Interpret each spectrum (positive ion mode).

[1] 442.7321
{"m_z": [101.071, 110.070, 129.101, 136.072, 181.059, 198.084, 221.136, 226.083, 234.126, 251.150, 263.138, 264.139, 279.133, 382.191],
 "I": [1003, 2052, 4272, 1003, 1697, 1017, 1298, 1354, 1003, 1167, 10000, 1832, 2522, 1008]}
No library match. Formula: undetermined. Small ions: 101.071 C4H9N2O+. Retention time: 189 s.

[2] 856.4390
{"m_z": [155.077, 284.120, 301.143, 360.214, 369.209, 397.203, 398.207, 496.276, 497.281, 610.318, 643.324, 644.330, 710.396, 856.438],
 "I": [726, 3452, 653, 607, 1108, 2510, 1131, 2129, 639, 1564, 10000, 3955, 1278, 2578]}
C37H62N9O14+; most likely C37H61N9O14 as [M+H]+. No structure assigned. Likely class: Carboxylic acids and derivatives. Estimated probability 0.80. Retention time: 190 s.
Chance of each structure for C37H61N9O14 [M+H]+: CCC(C)C(NC(=O)C(CCC(=O)O)NC(=O)CNC(=O)C1CCCN1C(=O)C(NC(=O)C(N)CC(N)=O)C(C)C)C(=O)NC(C(=O)NC(CCC(=O)O)C(=O)O)C(C)C (in silico) 0.07 | CC(C)CC(NC(=O)C(CCC(=O)O)NC(=O)CNC(=O)C1CCCN1C(=O)C(NC(=O)C(N)CC(N)=O)C(C)C)C(=O)NC(C(=O)NC(CCC(=O)O)C(=O)O)C(C)C (in silico) 0.04 | not listed 0.89

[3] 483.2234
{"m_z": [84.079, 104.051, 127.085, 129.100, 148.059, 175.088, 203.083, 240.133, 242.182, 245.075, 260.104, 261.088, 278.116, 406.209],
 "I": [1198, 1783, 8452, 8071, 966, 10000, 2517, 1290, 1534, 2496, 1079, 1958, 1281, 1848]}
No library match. Formula: undetermined. Small ions: 84.079 C5H10N+. Retention time: 191 s.

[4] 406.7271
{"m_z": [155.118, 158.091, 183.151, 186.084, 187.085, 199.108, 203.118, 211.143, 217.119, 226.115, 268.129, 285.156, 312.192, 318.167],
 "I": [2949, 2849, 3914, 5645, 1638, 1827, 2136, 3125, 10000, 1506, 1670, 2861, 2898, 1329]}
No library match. Formula: undetermined. Retention time: 191 s.

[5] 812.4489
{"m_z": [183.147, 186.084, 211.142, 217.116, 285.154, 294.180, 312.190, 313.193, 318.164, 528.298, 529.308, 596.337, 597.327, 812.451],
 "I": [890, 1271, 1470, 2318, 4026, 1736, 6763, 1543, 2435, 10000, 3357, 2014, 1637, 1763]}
C36H62N9O12+; most likely C36H61N9O12 as [M+H]+. No structure assigned. Estimated probability 0.77. Retention time: 193 s.
Peaks: 812.451: C36H62N9O12+ precursor | 211.142: C11H19N2O2+ | 183.147: C10H19N2O+

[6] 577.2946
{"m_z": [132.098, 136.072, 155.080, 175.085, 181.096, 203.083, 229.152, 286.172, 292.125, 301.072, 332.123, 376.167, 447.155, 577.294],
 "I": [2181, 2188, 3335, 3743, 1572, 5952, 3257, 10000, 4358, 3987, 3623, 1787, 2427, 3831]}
C27H41N6O8+; most likely C27H40N6O8 as [M+H]+. No structure assigned. Likely class: Polypeptides. Estimated probability 0.87. Retention time: 194 s.
Chance of each structure for C27H40N6O8 [M+H]+: CC(C)CC(NC(=O)C1CCCN1C(=O)CNC(=O)C(CCC(N)=O)NC(=O)C(N)Cc1ccc(O)cc1)C(=O)O (in silico) 0.08 | CCC(C)C(NC(=O)C1CCCN1C(=O)CNC(=O)C(CCC(N)=O)NC(=O)C(N)Cc1ccc(O)cc1)C(=O)O (in silico) 0.03 | not listed 0.89
Peaks: 577.294: C27H41N6O8+ precursor | 447.155: C19H23N6O7+ | 332.123: C16H18N3O5+ | 292.125: C14H18N3O4+ | 286.172: C13H24N3O4+ | 203.083: C16H11+ | 181.096: C9H13N2O2+ | 175.085: C10H11N2O+ | 155.080: C7H11N2O2+

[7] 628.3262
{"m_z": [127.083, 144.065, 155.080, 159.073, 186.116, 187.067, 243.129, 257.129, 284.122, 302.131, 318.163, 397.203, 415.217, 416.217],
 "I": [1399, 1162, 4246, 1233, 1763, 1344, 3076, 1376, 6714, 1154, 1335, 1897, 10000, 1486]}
C27H46N7O10+; most likely C27H45N7O10 as [M+H]+. No structure assigned. This scan alone may not settle the call. Estimated probability 0.92. Retention time: 195 s.
Peaks: 155.080: C7H11N2O2+ | 144.065: C6H10NO3+

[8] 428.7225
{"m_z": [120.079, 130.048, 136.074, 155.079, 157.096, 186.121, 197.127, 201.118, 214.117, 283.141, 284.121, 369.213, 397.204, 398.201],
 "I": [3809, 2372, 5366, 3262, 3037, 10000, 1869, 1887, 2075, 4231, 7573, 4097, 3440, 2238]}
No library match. Formula: undetermined. Retention time: 196 s.

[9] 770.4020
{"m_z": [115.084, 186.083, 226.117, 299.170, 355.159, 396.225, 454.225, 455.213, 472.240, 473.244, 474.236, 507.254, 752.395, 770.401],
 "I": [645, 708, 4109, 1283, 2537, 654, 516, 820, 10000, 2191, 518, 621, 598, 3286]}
Ion formula probably C33H56N9O12+. Estimated probability 0.65. Retention time: 198 s.
Peaks: 770.401: C33H56N9O12+ precursor | 226.117: C10H16N3O3+

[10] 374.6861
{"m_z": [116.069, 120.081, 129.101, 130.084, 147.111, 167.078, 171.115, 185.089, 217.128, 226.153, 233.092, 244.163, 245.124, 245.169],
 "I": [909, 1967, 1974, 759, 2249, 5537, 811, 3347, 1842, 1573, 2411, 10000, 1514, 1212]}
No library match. Formula: undetermined. Small ions: 116.069 C5H10NO2+. Retention time: 200 s.

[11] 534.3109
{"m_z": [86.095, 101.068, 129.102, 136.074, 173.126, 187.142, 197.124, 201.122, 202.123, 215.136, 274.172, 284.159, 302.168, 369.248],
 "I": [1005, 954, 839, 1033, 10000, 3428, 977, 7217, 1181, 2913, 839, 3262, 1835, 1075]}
Ion formula probably C23H44N5O9+. Estimated probability 0.70. Retention time: 200 s.
Peaks: 302.168: C13H24N3O5+ | 274.172: C12H24N3O4+ | 215.136: C10H19N2O3+ | 201.122: C9H17N2O3+ | 197.124: C5H17N4O4+ | 187.142: C9H19N2O2+ | 173.126: C8H17N2O2+ | 136.074: C8H10NO+ | 129.102: C6H13N2O+ | 86.095: C5H12N+

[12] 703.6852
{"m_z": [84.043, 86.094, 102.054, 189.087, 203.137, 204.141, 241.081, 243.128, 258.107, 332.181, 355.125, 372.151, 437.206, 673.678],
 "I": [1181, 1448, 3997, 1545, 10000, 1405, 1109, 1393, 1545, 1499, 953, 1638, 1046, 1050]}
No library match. Formula: undetermined. Small ions: 102.054 C4H8NO2+, 86.094 C5H12N+. Retention time: 200 s.

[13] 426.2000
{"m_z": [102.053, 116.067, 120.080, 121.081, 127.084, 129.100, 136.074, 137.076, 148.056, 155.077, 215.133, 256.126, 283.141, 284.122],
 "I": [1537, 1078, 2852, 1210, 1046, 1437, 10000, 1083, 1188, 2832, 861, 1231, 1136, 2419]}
[M+H]+ of C23H27N3O5; a weak lead is Phe-Tyr-Pro, NC(Cc1ccccc1)C(=O)NC(Cc1ccc(O)cc1)C(=O)N1CCCC1C(=O)O or something close to it. Likely class: Carboxylic acids and derivatives. Estimated probability 0.57. Retention time: 201 s.
Chance of each structure for C23H27N3O5 [M+H]+: Phe-Tyr-Pro, NC(Cc1ccccc1)C(=O)NC(Cc1ccc(O)cc1)C(=O)N1CCCC1C(=O)O 0.57 | Tyr-Phe-Pro, NC(Cc1ccc(O)cc1)C(=O)NC(Cc1ccccc1)C(=O)N1CCCC1C(=O)O 0.09 | not listed 0.34
Peaks: 284.122: C12H18N3O5+ | 283.141: C17H19N2O2+ | 256.126: C11H18N3O4+ | 136.074: C8H10NO+ | 129.100: C6H13N2O+ | 127.084: C6H11N2O+ | 120.080: C8H10N+ | 102.053: C4H8NO2+

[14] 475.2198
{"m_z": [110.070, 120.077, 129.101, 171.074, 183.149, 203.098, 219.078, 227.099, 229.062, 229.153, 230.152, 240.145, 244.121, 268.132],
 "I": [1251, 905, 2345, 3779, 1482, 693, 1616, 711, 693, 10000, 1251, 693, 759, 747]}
C20H35N4O7S+; most likely C20H34N4O7S as [M+H]+. No structure assigned. This scan alone may not settle the call. Estimated probability 0.93. Retention time: 201 s.
Chance of each structure for C20H34N4O7S [M+H]+: CCC(C)C(NC(=O)C1CCCN1C(=O)C(CCSC)NC(=O)C(N)CC(=O)O)C(=O)O (in silico) 0.08 | CSCCC(NC(=O)C(N)CC(=O)O)C(=O)N1CCCC1C(=O)NC(CC(C)C)C(=O)O (in silico) 0.03 | not listed 0.89
Peaks: 230.152: C15H20NO+ | 227.099: C10H15N2O4+ | 171.074: C7H11N2O3+ | 129.101: C6H13N2O+ | 110.070: C5H8N3+

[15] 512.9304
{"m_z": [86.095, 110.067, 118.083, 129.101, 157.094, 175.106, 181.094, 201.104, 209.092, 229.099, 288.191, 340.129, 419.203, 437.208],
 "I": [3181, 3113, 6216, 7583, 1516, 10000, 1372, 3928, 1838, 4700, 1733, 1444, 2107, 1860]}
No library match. Formula: undetermined. Small ions: 86.095 C5H12N+. Possible markers: 86.095 (leucine or isoleucine immonium). Retention time: 202 s.

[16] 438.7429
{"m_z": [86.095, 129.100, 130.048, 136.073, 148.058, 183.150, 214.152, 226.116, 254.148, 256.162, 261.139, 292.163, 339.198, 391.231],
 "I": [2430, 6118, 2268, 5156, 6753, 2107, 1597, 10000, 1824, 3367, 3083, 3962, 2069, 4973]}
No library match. Formula: undetermined. Small ions: 86.095 C5H12N+. Possible markers: 86.095 (leucine or isoleucine immonium). Retention time: 203 s.

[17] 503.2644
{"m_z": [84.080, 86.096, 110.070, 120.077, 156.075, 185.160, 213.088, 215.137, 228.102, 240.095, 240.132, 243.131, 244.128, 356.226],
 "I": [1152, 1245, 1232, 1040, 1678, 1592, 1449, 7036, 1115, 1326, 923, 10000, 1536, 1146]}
Ion formula probably C22H39N4O9+. The call may need more than this one scan. Estimated probability 0.68. Retention time: 204 s.
Peaks: 243.131: C11H19N2O4+ | 240.132: C11H18N3O3+ | 240.095: C10H14N3O4+ | 228.102: C14H14NO2+ | 215.137: C10H19N2O3+ | 213.088: C14H13O2+ | 156.075: C6H10N3O2+ | 110.070: C5H8N3+ | 86.096: C5H12N+ | 84.080: C5H10N+

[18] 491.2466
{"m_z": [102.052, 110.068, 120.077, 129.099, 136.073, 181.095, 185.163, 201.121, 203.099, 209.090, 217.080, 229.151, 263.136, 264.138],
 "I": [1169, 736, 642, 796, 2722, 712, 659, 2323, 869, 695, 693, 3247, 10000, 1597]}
C24H35N4O7+; most likely C24H34N4O7 as [M+H]+. No structure assigned. Estimated probability 0.83. Retention time: 206 s.
Chance of each structure for C24H34N4O7 [M+H]+: CC(C)C(NC(=O)C(N)CCC(=O)O)C(=O)N1CCCC1C(=O)NC(Cc1ccccc1)C(=O)O (in silico) 0.11 | CCC(C)C(NC(=O)C(N)CC(=O)O)C(=O)N1CCCC1C(=O)NC(Cc1ccccc1)C(=O)O 0.10 | not listed 0.79
Peaks: 263.136: C14H19N2O3+ | 217.080: C8H13N2O5+ | 209.090: C10H13N2O3+ | 203.099: C8H15N2O4+ | 201.121: C9H17N2O3+ | 185.163: C10H21N2O+ | 181.095: C9H13N2O2+ | 110.068: C5H8N3+

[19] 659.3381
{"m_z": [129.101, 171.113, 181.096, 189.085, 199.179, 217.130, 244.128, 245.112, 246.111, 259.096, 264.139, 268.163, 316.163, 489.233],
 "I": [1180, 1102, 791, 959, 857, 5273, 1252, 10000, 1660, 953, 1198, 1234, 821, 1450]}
[M+H]+ of C32H46N6O9; probably CC(NC(=O)C(N)C(C)C)C(=O)N1CCCC1C(=O)NC(Cc1ccccc1)C(=O)N1CCCC1C(=O)NC(CCC(=O)O)C(=O)O or a near isomer. Likely class: Carboxylic acids and derivatives. This scan alone may not settle the call. Estimated probability 0.72. Retention time: 206 s.
Chance of each structure for C32H46N6O9 [M+H]+: CC(NC(=O)C(N)C(C)C)C(=O)N1CCCC1C(=O)NC(Cc1ccccc1)C(=O)N1CCCC1C(=O)NC(CCC(=O)O)C(=O)O 0.72 | not listed 0.28
Peaks: 268.163: C13H22N3O3+ | 264.139: C11H22NO6+ | 246.111: C14H16NO3+ | 199.179: C11H23N2O+ | 181.096: C9H13N2O2+ | 171.113: C8H15N2O2+ | 129.101: C6H13N2O+

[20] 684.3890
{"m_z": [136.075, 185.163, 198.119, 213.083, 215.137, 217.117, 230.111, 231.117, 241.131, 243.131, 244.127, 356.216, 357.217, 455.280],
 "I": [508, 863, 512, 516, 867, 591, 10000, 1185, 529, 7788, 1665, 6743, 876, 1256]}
C31H54N7O10+; most likely C31H53N7O10 as [M+H]+. No structure assigned. Likely class: Carboxylic acids and derivatives. Estimated probability 0.89. Retention time: 207 s.
Peaks: 241.131: C15H17N2O+ | 215.137: C10H19N2O3+ | 185.163: C10H21N2O+ | 136.075: C8H10NO+

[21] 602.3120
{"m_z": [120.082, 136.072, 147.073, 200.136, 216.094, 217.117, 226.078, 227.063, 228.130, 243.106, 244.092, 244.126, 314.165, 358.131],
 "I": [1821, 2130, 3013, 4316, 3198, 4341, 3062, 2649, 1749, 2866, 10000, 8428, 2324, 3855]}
C25H44N7O10+; most likely C25H43N7O10 as [M+H]+. No structure assigned. Estimated probability 0.72. Retention time: 207 s.
Chance of each structure for C25H43N7O10 [M+H]+: CC(C)CC(NC(=O)C(CC(C)C)NC(=O)C(CC(N)=O)NC(=O)C(CCC(=O)O)NC(=O)C(N)CC(N)=O)C(=O)O 0.12 | not listed 0.88
Peaks: 200.136: C9H18N3O2+

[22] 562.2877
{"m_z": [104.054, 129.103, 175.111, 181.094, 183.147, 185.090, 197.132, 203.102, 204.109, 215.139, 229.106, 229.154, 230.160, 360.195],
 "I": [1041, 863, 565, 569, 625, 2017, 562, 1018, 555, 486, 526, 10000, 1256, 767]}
C24H44N5O8S+; most likely C24H43N5O8S as [M+H]+. No structure assigned. Estimated probability 0.86. Retention time: 207 s.
Peaks: 203.102: C8H15N2O4+ | 197.132: C15H17+ | 185.090: C8H13N2O3+ | 183.147: C10H19N2O+ | 175.111: C12H15O+

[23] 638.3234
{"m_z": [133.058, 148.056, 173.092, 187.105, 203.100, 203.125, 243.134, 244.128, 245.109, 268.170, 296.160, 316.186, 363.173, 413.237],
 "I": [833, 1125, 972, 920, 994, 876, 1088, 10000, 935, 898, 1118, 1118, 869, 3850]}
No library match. Formula: undetermined. Retention time: 207 s.

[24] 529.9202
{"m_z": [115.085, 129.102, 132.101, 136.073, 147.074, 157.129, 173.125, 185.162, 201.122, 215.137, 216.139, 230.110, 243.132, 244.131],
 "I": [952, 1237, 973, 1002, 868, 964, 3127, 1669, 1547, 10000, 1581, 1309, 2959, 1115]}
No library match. Formula: undetermined. Small ions: 147.074 C5H11N2O3+, 115.085 C5H11N2O+. Retention time: 210 s.

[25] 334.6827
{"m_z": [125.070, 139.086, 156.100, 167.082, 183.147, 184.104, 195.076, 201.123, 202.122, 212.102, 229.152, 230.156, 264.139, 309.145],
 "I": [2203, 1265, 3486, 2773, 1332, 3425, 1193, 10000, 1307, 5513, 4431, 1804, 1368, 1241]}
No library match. Formula: undetermined. Retention time: 211 s.

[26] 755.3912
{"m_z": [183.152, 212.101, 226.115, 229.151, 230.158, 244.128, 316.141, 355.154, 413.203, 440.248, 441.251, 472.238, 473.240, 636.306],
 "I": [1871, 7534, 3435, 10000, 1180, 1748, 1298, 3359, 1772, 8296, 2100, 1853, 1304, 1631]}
C33H55N8O12+; most likely C33H54N8O12 as [M+H]+. No structure assigned. Estimated probability 0.76. Retention time: 212 s.
Peaks: 230.158: C9H20N5O2+ | 212.101: C9H14N3O3+

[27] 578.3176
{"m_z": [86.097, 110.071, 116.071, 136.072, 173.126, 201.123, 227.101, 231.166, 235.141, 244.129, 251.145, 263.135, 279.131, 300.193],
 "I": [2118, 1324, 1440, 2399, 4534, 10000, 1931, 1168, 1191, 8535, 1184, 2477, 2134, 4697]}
C28H44N5O8+; most likely C28H43N5O8 as [M+H]+. No structure assigned. Estimated probability 0.76. Retention time: 213 s.
Peaks: 300.193: C19H26NO2+ | 279.131: C14H19N2O4+ | 263.135: C14H19N2O3+ | 251.145: C11H23O6+ | 235.141: C13H19N2O2+ | 227.101: C10H15N2O4+ | 173.126: C8H17N2O2+ | 116.071: C5H10NO2+

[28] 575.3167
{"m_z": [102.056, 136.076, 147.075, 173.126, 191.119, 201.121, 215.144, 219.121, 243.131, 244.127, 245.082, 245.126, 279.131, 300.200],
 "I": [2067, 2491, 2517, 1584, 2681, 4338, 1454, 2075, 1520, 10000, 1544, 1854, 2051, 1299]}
Ion formula probably C28H43N6O7+. The call may need more than this one scan. Estimated probability 0.74. Retention time: 213 s.
Peaks: 300.200: C13H26N5O3+ | 245.126: C14H17N2O2+ | 244.127: C10H18N3O4+ | 201.121: C9H17N2O3+ | 173.126: C8H17N2O2+ | 147.075: C5H11N2O3+ | 136.076: C8H10NO+

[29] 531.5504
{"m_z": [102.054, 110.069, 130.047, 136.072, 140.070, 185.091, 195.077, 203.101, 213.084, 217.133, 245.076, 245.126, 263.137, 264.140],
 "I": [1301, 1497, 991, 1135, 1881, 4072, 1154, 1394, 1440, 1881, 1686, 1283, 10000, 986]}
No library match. Formula: undetermined. Small ions: 102.054 C4H8NO2+. Retention time: 214 s.

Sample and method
Sample origin: Mus musculus
MS platform: maXis
Preparation in this study: Fecal cultures exposed to bile acid conjugates, extracted, and analysed by LC-MS/MS on a Bruker maXis qTOF.
Method: LC-MS maXis
Material: fecal culture
Dose: 25 uM
Treatment: Phe-conjugated bile acid
Project: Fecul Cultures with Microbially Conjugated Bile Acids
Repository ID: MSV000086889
